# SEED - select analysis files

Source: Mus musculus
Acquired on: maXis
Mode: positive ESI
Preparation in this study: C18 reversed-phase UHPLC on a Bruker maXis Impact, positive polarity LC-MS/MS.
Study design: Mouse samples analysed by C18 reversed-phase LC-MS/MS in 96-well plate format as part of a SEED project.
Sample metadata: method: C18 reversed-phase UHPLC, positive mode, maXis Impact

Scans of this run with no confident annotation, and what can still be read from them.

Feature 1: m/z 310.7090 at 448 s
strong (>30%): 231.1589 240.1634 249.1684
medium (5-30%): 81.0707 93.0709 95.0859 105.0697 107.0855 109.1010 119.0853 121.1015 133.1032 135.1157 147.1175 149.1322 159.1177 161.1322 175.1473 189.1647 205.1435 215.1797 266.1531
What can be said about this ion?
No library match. Formula: undetermined. Low-mass fragments fit 107.0855 C8H11+, 105.0697 C8H9+, 95.0859 C7H11+.

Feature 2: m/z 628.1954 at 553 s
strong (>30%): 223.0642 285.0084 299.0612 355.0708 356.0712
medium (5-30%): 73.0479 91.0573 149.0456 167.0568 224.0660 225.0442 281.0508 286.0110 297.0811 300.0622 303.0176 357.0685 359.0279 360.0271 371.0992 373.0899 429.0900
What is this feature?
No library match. Formula: undetermined. Low-mass fragments fit 167.0568 C6H7N4O2+, 149.0456 C6H5N4O+.

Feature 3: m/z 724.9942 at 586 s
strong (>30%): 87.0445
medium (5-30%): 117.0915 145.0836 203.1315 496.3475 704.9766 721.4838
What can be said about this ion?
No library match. Formula: undetermined. Low-mass fragments fit 117.0915 C6H13O2+, 87.0445 C4H7O2+.

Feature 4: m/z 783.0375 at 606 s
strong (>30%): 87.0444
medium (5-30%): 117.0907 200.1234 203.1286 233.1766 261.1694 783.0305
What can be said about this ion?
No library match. Formula: undetermined. Low-mass fragments fit 117.0907 C6H13O2+, 87.0444 C4H7O2+.

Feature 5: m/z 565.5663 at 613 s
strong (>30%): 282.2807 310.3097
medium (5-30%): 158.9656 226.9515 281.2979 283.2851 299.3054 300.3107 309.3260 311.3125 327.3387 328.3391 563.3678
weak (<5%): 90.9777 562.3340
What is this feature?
The ion is C36H73N2O2+. This scan alone may not settle the call.

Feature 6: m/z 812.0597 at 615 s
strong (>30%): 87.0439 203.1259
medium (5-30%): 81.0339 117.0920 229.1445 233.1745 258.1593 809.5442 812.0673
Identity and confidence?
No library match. Formula: undetermined. Low-mass fragments fit 87.0439 C4H7O2+, 81.0339 C5H5O+.

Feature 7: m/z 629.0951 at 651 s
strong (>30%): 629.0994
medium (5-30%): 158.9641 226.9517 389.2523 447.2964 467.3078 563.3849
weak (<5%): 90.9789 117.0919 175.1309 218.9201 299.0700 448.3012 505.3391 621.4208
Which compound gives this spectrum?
Likely inorganic or metal-containing ion. This scan alone may not settle the call. Estimated probability 0.77.

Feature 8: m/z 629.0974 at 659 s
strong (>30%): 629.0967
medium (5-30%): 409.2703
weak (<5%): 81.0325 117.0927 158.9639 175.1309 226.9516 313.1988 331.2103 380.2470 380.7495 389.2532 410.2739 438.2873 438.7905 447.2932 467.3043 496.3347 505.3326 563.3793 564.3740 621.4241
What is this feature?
Likely inorganic or metal-containing ion. This scan alone may not settle the call. Estimated probability 0.78.
